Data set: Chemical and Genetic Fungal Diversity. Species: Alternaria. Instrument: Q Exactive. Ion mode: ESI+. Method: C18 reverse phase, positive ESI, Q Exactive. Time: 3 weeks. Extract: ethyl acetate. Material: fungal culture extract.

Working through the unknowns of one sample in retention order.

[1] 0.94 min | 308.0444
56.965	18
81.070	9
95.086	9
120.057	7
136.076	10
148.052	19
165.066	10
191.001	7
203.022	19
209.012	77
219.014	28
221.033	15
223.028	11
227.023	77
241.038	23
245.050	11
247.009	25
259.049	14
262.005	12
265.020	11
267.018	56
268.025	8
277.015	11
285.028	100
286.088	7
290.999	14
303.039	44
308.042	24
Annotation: Reads as metal adduct ion. Confidence 0.57.

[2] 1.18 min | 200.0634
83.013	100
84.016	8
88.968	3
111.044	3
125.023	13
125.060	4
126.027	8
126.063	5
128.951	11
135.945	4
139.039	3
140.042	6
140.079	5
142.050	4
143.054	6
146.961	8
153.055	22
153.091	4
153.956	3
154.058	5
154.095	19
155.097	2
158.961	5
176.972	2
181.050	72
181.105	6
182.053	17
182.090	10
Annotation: Likely formula C9H10O5 ([M+H]+, ion C9H11O5+). What was isolated is the M+1 isotope of that ion. Confidence 0.90.

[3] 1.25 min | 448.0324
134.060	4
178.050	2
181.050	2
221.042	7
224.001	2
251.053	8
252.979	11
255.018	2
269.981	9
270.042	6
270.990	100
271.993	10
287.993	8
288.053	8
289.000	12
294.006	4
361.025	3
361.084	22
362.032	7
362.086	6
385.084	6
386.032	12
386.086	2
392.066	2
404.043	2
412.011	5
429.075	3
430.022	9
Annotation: Ranked ion formulas (unconfirmed): C17H17NNaO8P2+ (score 0.29, explains 89%).
